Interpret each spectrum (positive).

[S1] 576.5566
- 89.0607 = 5
- 133.0868 = 8
- 151.0982 = 1
- 177.0988 = 1
- 177.1139 = 2
- 195.1232 = 34 C8H19O5+
- 363.3052 = 1
- 377.3242 = 12 C21H45O5+ (loss of C13H29N)
- 391.3456 = 3
- 496.4285 = 1
- 574.7242 = 1
- 576.5565 = 100 C34H74NO5+ precursor
Ion C34H74NO5+, likely [M+NH4]+ of C34H70O5; structure open. RT 7.5 min.
Possible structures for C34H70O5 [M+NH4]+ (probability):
CCCCCCCCCCCCCCCCCCCCCCCCCCOCCOCCOCCOCCO (in silico) 16%
CCCCCCCCCCCCCOCCOCCOCCOCCOCCCCCCCCCCCCC 6%
other 78%

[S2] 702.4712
- 184.0738 = 100 C5H15NO4P+
- 185.0764 = 11
- 429.0935 = 3
- 684.5275 = 2
Ion C37H69NO9P+, likely [M+H-H2O]+ of C37H70NO10P; structure open. Likely class: Glycerophospholipids. RT 6.0 min.

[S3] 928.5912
- 651.5328 = 100
- 911.5598 = 15 C49H84O13P+ (loss of NH3)
- 928.5936 = 26 C49H87NO13P+ precursor
Tentatively the lipid PI 40:6 (C49H83O13P, [M+NH4]+). RT 5.8 min.

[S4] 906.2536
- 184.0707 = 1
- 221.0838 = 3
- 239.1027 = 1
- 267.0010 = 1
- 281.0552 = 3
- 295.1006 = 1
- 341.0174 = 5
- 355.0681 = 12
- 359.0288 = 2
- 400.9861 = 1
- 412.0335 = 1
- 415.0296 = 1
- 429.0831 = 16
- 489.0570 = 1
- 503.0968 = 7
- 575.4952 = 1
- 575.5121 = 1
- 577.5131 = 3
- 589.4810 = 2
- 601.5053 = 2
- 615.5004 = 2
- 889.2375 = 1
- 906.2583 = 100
Likely siloxane background ion. RT 9.4 min.

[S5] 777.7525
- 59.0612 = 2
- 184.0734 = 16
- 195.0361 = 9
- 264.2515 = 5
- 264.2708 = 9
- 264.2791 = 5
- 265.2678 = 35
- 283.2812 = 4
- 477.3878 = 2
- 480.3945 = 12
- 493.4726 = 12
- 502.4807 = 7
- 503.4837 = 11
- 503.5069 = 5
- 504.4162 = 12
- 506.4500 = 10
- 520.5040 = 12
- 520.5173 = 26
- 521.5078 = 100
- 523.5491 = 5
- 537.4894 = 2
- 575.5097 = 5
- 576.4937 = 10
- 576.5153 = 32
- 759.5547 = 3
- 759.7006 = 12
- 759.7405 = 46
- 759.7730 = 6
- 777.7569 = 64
Tentative composition C50H98NO4+. The selected precursor is its M+1 isotope peak. RT 9.7 min.

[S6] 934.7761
- 80.0499 = 1
- 201.1685 = 1
- 262.2525 = 2 C18H32N+
- 264.2681 = 2 C18H34N+
- 265.2515 = 1
- 269.2251 = 1
- 287.2455 = 1
- 337.2730 = 1 C21H37O3+
- 339.2921 = 1
- 575.5012 = 5 C37H67O4+
- 577.5007 = 1
- 577.5219 = 2
- 587.5057 = 3 C38H67O4+
- 589.5177 = 17 C38H69O4+
- 599.4957 = 1
- 601.5234 = 3
- 603.5286 = 1
- 612.5997 = 3
- 613.5127 = 2
- 623.5013 = 1
- 623.5256 = 1 C38H71O6+
- 625.5133 = 3
- 630.5955 = 1
- 630.6311 = 2
- 635.4981 = 2
- 635.5323 = 1
- 637.5209 = 3 C42H69O4+
- 647.4993 = 2 C43H67O4+
- 649.5206 = 5 C43H69O4+
- 852.7082 = 6 C54H94NO6+ (loss of C6H10)
- 899.8596 = 2
- 916.8381 = 23
- 917.7628 = 4 C60H101O6+ (loss of NH3)
- 917.8684 = 2
- 931.7667 = 1
- 934.7856 = 100 C60H104NO6+ precursor
Ion formula C60H104NO6+; adduct and structure open. Likely class: Glycerolipids. RT 10.3 min.

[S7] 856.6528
- 184.0740 = 12 C5H15NO4P+
- 798.6308 = 100 C50H87O5P+•
- 856.6590 = 56 C52H91NO6P+ precursor
Tentative composition C52H91NO6P+. This ion alone may not settle the call. RT 7.8 min.

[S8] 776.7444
- 135.1165 = 2
- 184.0720 = 6
- 236.2368 = 3
- 264.2684 = 19 C18H34N+
- 280.2638 = 3
- 467.4168 = 2
- 477.3957 = 6
- 479.3920 = 2
- 479.4141 = 11
- 502.4950 = 21 C34H64NO+
- 503.4034 = 12
- 505.4279 = 5
- 517.4214 = 3
- 519.4341 = 4
- 519.4514 = 2
- 520.5108 = 12 C34H66NO2+
- 522.5237 = 3
- 522.5352 = 3
- 547.4817 = 5
- 549.4817 = 3
- 561.4973 = 5
- 575.5031 = 43
- 577.5163 = 2
- 741.6906 = 2
- 758.7338 = 100 C50H96NO3+ (loss of H2O)
- 759.6527 = 7
- 776.7468 = 44 C50H98NO4+ precursor
[M+H]+ of C50H97NO4; a weak lead is CCCCCCCCCCCCCC=CC(O)C(COC(=O)CCCCCCCCCCCCCCC)NC(=O)CCCCCCCCCCCCCCC or something close to it. RT 9.7 min.
Possible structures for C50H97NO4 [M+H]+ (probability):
CCCCCCCCCCCCCC=CC(O)C(COC(=O)CCCCCCCCCCCCCCC)NC(=O)CCCCCCCCCCCCCCC 66%
CCCCCCCCCCCCCC=CC(O)C(CO)N(C(=O)CCCCCCCCCCCCCCC)C(=O)CCCCCCCCCCCCCCC 4%
other 30%

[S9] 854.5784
- 184.0728 = 5 C5H15NO4P+
- 577.5179 = 100 C37H69O4+
- 801.5418 = 3
- 837.5431 = 13 C43H82O13P+ (loss of NH3)
- 854.5679 = 42 C43H85NO13P+ precursor
Tentatively the lipid PI 34:1 (C43H81O13P, [M+NH4]+). RT 5.8 min.

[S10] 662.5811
- 145.0973 = 3
- 147.1149 = 8
- 159.1162 = 3
- 161.1326 = 3
- 241.1984 = 3
- 243.2115 = 5 C18H27+
- 247.2348 = 4
- 255.2115 = 3
- 261.2566 = 4 C19H33+
- 365.3180 = 31 C27H41+
- 365.3402 = 4
- 367.3324 = 29
- 367.3607 = 3
- 368.1546 = 2
- 369.3501 = 100 C27H45+
- 645.5615 = 2
- 662.5900 = 32 C45H76NO2+ precursor
Tentatively the lipid CE 18:4 (C45H72O2, [M+NH4]+). RT 10.4 min.

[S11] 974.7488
- 264.2686 = 8 C18H34N+
- 282.2665 = 3
- 614.6071 = 6 C38H80NO4+
- 614.6357 = 4
- 632.6300 = 76 C42H82NO2+
- 650.6457 = 18 C42H84NO3+
- 780.5468 = 16 C40H78NO13+ (loss of C14H26)
- 780.5811 = 5 C41H82NO12+ (loss of C13H22O)
- 794.6491 = 2
- 794.6820 = 3
- 794.7048 = 2
- 812.6689 = 2
- 914.6379 = 2
- 939.7148 = 3
- 956.7296 = 100
- 974.7473 = 72 C54H104NO13+ precursor
Ion formula C54H104NO13+; adduct and structure open. RT 8.2 min.

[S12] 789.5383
- 86.0988 = 1
- 125.0003 = 1 C2H6O4P+
- 166.0677 = 1
- 184.0724 = 13 C5H15NO4P+
- 185.0730 = 1
- 313.2797 = 1
- 419.2585 = 1
- 478.3333 = 10 C27H47N2O3P+•
- 496.3434 = 1
- 500.2626 = 1
- 502.3093 = 3 C26H47O7P+•
- 502.3320 = 4 C26H49NO6P+
- 503.3340 = 1
- 521.3007 = 1 C24H46N2O8P+
- 526.3250 = 6
- 533.3074 = 1
- 575.5122 = 4
- 599.4892 = 1
- 599.5140 = 1
- 637.4172 = 1 C31H62N2O9P+ (loss of C10H16O)
- 661.4268 = 6 C38H62O7P+ (loss of C3H16N2O3)
- 737.4498 = 2
- 737.4847 = 1 C40H70N2O8P+ (loss of CH8O2)
- 758.5654 = 7
- 759.5530 = 1
- 759.5788 = 1
- 760.5673 = 1
- 760.6025 = 1
- 761.3998 = 1
- 761.4415 = 1
- 761.5906 = 1
- 782.5703 = 23
- 783.5858 = 1
- 784.5635 = 1
- 786.9727 = 1
- 789.5455 = 100 C41H78N2O10P+ precursor
Tentative composition C41H78N2O10P+. RT 6.3 min.

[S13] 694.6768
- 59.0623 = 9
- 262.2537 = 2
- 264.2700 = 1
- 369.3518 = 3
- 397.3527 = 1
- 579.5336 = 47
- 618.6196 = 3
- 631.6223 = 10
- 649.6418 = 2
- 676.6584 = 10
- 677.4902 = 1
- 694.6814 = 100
Likely inorganic or metal-containing ion. RT 8.7 min.

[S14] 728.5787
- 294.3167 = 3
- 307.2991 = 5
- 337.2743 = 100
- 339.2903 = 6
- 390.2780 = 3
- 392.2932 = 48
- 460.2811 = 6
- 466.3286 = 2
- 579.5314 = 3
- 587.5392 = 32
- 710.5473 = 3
Candidate ion formulas, none certain: C45H78NO6+, score 0.36. RT 7.4 min.

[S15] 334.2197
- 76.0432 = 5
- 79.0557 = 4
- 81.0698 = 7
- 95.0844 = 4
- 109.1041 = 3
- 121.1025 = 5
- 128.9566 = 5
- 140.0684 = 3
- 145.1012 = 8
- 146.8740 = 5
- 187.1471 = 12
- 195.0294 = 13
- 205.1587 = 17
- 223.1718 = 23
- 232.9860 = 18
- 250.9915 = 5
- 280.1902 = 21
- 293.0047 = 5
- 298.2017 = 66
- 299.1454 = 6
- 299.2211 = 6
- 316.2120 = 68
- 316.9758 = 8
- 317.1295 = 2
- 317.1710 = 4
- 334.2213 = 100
Losses from the precursor: 3 H2O to 280.1902. By mass alone: 145.1012 C11H13+, 81.0698 C6H9+. RT 17.6 min.

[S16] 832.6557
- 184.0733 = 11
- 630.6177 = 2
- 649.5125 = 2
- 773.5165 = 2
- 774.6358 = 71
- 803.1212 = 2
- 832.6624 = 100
Likely the lipid HexCer 42:2;O2 (C48H91NO8, [M+Na]+). This ion alone may not settle the call. RT 7.9 min.

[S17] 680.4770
- 369.3512 = 3
- 495.2677 = 16 C30H40O4P+ (loss of C12H27N)
- 551.3275 = 23 C34H48O4P+ (loss of C8H19N)
- 607.3879 = 33 C38H56O4P+ (loss of C4H11N)
- 663.4525 = 100 C42H64O4P+ (loss of NH3)
- 680.4833 = 12 C42H67NO4P+ precursor
Likely Tris(2,4-di-tert-butylphenyl)phosphate, CC(C)(C)c1ccc(OP(=O)(Oc2ccc(C(C)(C)C)cc2C(C)(C)C)Oc2ccc(C(C)(C)C)cc2C(C)(C)C)c(C(C)(C)C)c1 or a close isomer (C42H63O4P, [M+NH4]+). Likely class: Organic phosphoric acids and derivatives. RT 11.2 min.
Possible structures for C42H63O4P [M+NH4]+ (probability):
Tris(2,4-di-tert-butylphenyl)phosphate, CC(C)(C)c1ccc(OP(=O)(Oc2ccc(C(C)(C)C)cc2C(C)(C)C)Oc2ccc(C(C)(C)C)cc2C(C)(C)C)c(C(C)(C)C)c1 36%
tris(3,5-ditert-butylphenyl) phosphate, CC(C)(C)c1cc(OP(=O)(Oc2cc(C(C)(C)C)cc(C(C)(C)C)c2)Oc2cc(C(C)(C)C)cc(C(C)(C)C)c2)cc(C(C)(C)C)c1 4%
other 60%

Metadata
Sample origin: Homo sapiens
Sample: treatment: before aromatase inhibitor therapy; method: positive mode; clinical group: stopped therapy within 6 months due to arthralgia; material: serum; time: baseline
Title: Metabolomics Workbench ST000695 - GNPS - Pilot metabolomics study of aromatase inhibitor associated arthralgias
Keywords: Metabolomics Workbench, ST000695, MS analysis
